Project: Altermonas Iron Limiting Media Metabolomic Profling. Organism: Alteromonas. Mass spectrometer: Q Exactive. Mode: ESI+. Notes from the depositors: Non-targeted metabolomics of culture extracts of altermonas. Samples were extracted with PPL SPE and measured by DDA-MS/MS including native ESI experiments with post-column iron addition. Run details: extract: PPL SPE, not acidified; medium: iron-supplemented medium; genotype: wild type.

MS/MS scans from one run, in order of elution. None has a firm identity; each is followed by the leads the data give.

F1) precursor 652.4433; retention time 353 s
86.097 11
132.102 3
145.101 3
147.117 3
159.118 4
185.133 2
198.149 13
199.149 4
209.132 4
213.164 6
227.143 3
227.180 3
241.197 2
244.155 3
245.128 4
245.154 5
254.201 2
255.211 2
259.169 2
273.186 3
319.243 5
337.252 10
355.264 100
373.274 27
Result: Formula candidates: C36H62NO9+ (96% of fragment height). If C36H62NO9+: assigned ions: 373.274 C24H37O3+, 355.264 C24H35O2+, 337.252 C24H33O+, 319.243 C24H31+, 245.154 C16H21O2+, 213.164 C16H21+, 209.132 C16H17+, 198.149 C11H20NO2+, 159.118 C12H15+.

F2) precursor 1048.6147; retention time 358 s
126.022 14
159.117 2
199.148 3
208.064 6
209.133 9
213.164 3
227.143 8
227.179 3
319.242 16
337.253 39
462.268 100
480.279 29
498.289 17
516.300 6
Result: Ion formula probably C52H94N3O14S2+. This ion alone may not settle the call.
Assigned peaks: 227.143: C16H19O+ | 208.064: C7H14NO4S+ | 126.022: C2H8NO3S+

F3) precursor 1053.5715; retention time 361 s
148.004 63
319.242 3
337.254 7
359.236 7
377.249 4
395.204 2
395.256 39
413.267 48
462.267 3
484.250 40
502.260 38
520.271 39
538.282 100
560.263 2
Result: Composition C52H90N2NaO14S2+; not identified further.

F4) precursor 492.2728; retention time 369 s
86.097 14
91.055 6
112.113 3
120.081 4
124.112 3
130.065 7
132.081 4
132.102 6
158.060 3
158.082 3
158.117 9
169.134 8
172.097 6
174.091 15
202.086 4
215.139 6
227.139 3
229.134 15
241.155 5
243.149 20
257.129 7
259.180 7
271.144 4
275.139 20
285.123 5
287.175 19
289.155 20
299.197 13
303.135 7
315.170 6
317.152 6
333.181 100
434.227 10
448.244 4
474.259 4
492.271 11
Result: Fragments with one fitting formula: 132.102 C6H14NO2+, 130.065 C9H8N+, 91.055 C7H7+, 86.097 C5H12N+. Formula candidates: C25H38N3O7+ (100% of fragment height).

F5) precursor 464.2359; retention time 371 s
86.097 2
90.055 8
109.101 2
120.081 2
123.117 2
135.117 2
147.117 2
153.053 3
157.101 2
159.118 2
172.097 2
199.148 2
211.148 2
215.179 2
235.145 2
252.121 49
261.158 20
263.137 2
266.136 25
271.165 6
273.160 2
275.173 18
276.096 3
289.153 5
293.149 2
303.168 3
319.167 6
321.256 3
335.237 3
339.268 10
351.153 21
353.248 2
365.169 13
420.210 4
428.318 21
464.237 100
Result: Ion formula probably C21H35N3NaO7+. This ion alone may not settle the call.
Assigned peaks: 464.237: C21H35N3NaO7+ (precursor) | 420.210: C19H31N3NaO6+ (loss of C2H4O) | 365.169: C16H26N2NaO6+ (loss of C5H9NO) | 351.153: C15H24N2NaO6+ | 303.168: C15H24N2NaO3+ | 289.153: C14H22N2NaO3+ | 276.096: C11H15N3NaO4+ | 275.173: C14H24N2NaO2+ | 271.165: C13H23N2O4+ | 263.137: C12H20N2NaO3+ | 261.158: C13H22N2NaO2+ | 252.121: C11H19NNaO4+ | 235.145: C13H19N2O2+ | 172.097: C8H14NO3+ | 153.053: C6H10NaO3+ | 147.117: C11H15+ | 135.117: C10H15+ | 120.081: C8H10N+ | 90.055: C3H8NO2+

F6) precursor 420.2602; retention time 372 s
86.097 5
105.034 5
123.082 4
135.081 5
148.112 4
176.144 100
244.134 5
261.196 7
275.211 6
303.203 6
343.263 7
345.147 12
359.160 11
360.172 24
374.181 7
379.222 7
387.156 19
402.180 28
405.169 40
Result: Ion formula probably C20H38NO8+. This ion alone may not settle the call.

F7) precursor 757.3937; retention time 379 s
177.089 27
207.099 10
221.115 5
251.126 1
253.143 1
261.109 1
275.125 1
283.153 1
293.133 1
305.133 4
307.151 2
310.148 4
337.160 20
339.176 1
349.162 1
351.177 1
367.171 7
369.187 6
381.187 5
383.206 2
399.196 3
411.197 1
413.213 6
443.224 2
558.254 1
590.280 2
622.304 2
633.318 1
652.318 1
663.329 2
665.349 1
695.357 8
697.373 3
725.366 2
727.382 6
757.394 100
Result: Mass differences fit CH2O to 727.382, C2H4O2 to 697.373. Formula candidates: C43H58NaO10+ (96% of fragment height).

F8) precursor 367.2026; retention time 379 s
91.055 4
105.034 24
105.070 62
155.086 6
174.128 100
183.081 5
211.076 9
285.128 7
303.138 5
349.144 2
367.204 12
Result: Formula candidates: C22H27N2O3+ (97% of fragment height). Top candidate: [M+H]+ of C22H26N2O3. If C22H27N2O3+: fragments: 303.138 C21H19O2+, 285.128 C21H17O+, 211.076 C14H11O2+, 183.081 C13H11O+, 174.128 C12H16N+, 155.086 C12H11+, 105.070 C8H9+, 105.034 C7H5O+, 91.055 C7H7+.
